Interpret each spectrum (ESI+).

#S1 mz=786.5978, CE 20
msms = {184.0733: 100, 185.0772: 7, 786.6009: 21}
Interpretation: The ion is C44H85NO8P+. Likely class: Glycerophospholipids. This scan alone may not settle the call. (p = 0.98). Elutes at 4.8 min.
Assigned peaks: 184.0733: C5H15NO4P+ | 786.6009: C44H85NO8P+ (precursor)

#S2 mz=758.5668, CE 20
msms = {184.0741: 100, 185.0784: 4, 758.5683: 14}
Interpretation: Tentatively the lipid PC 34:2 (C42H80NO8P, [M+H]+). (p = 0.54). Elutes at 4.8 min.
Assigned peaks: 184.0741: C5H15NO4P+ | 758.5683: C42H81NO8P+ (precursor)

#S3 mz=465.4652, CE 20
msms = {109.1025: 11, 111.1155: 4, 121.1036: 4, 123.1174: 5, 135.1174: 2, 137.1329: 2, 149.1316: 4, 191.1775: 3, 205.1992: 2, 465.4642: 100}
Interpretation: Best ion formula, uncertain: C31H61O2+. Another ion of the same compound would help confirm this. Elutes at 4.8 min.

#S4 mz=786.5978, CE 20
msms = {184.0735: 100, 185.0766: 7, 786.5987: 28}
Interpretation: The ion is C44H85NO8P+. Likely class: Glycerophospholipids. This scan alone may not settle the call. (p = 0.98). Elutes at 4.8 min.
Assigned peaks: 184.0735: C5H15NO4P+ | 786.5987: C44H85NO8P+ (precursor)

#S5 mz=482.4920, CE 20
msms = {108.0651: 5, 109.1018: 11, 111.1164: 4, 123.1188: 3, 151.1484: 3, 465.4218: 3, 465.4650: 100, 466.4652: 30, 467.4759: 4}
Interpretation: Ion C31H64NO2+, likely [M+NH4]+ of C31H60O2; structure open. (p = 0.76). Elutes at 4.8 min.
Assigned peaks: 109.1018: C8H13+ | 465.4650: C31H61O2+
Chance of each structure for C31H60O2 [M+NH4]+: 12,14-Hentriacontanedione, CCCCCCCCCCCCCCCCCC(=O)CC(=O)CCCCCCCCCCC (0.08) | hentriacontane-2,20-dione, CCCCCCCCCCCC(=O)CCCCCCCCCCCCCCCCCC(C)=O (0.05) | hentriacontane-2,18-dione, CCCCCCCCCCCCCC(=O)CCCCCCCCCCCCCCCC(C)=O (0.03) | something else (0.84)

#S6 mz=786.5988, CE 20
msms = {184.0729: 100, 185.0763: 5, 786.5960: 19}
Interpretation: The ion is C44H85NO8P+. Likely class: Glycerophospholipids. This scan alone may not settle the call. (p = 0.98). Elutes at 4.8 min.
Assigned peaks: 184.0729: C5H15NO4P+ | 786.5960: C44H85NO8P+ (precursor)

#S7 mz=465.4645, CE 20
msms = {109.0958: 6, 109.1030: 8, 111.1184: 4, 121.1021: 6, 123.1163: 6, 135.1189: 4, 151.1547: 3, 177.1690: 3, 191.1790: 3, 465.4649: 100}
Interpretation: Fragments with one fitting formula: 123.1163 C9H15+, 121.1021 C9H13+. Elutes at 4.8 min.

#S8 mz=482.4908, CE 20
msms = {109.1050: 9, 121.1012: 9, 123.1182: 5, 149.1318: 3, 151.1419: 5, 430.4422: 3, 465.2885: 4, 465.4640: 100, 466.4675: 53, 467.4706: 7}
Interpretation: Best ion formula, uncertain: C31H64NO2+. Another ion of the same compound would help confirm this. (p = 0.77). Elutes at 4.8 min.
Assigned peaks: 121.1012: C9H13+ | 465.4640: C31H61O2+

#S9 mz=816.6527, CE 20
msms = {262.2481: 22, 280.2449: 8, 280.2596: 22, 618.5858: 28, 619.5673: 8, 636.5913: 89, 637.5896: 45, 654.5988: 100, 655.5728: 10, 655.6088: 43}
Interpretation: Best ion formula, uncertain: C46H90NO10+. This scan alone may not settle the call. (p = 0.79). Elutes at 4.8 min.
Assigned peaks: 619.5673: C40H75O4+ | 636.5913: C40H78NO4+ | 637.5896: C44H77O2+

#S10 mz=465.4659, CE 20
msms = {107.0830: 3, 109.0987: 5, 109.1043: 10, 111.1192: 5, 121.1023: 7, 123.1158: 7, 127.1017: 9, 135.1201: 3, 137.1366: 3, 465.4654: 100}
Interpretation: Best ion formula, uncertain: C31H61O2+. Another ion of the same compound would help confirm this. Elutes at 4.8 min.

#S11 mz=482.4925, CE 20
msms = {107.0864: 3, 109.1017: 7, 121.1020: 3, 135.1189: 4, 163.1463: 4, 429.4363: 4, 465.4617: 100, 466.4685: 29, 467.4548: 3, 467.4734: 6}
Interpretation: Best ion formula, uncertain: C31H64NO2+. Another ion of the same compound would help confirm this. Elutes at 4.8 min.

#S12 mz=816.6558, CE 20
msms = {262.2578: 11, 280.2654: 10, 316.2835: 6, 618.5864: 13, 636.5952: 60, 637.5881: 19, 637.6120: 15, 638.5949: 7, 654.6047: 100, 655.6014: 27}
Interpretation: Best ion formula, uncertain: C46H90NO10+. This scan alone may not settle the call. (p = 0.79). Elutes at 4.8 min.
Assigned peaks: 316.2835: C18H38NO3+ | 636.5952: C40H78NO4+ | 637.6120: C41H81O4+ | 654.6047: C40H80NO5+ | 655.6014: C44H79O3+

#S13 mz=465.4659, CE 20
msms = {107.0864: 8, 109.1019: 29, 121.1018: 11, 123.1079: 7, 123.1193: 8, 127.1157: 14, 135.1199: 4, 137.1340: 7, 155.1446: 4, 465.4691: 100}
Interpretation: Best ion formula, uncertain: C31H61O2+. Elutes at 4.8 min.

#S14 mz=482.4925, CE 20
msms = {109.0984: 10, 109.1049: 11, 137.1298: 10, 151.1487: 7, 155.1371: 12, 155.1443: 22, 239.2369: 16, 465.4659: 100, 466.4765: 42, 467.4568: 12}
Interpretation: Ion C31H64NO2+, likely [M+NH4]+ of C31H60O2; structure open. This scan alone may not settle the call. (p = 0.72). Elutes at 4.8 min.
Assigned peaks: 151.1487: C11H19+ | 239.2369: C16H31O+ | 465.4659: C31H61O2+
Chance of each structure for C31H60O2 [M+NH4]+: 12,14-Hentriacontanedione, CCCCCCCCCCCCCCCCCC(=O)CC(=O)CCCCCCCCCCC (0.07) | hentriacontane-2,20-dione, CCCCCCCCCCCC(=O)CCCCCCCCCCCCCCCCCC(C)=O (0.04) | hentriacontane-2,18-dione, CCCCCCCCCCCCCC(=O)CCCCCCCCCCCCCCCC(C)=O (0.03) | something else (0.86)

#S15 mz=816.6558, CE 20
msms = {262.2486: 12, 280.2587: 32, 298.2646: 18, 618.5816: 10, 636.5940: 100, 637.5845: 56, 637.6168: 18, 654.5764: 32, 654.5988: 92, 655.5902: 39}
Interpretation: Best ion formula, uncertain: C46H90NO10+. This scan alone may not settle the call. (p = 0.79). Elutes at 4.8 min.
Assigned peaks: 298.2646: C22H34+• | 618.5816: C40H76NO3+ | 636.5940: C40H78NO4+ | 637.6168: C44H79NO+•

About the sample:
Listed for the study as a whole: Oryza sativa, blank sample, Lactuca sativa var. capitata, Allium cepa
Acquired on: Waters Xevo G2 Q-Tof
Run details: organism: Allium ampeloprasum; growth med: soil (promix and vermiculite); tissue: leaf, stem
Project: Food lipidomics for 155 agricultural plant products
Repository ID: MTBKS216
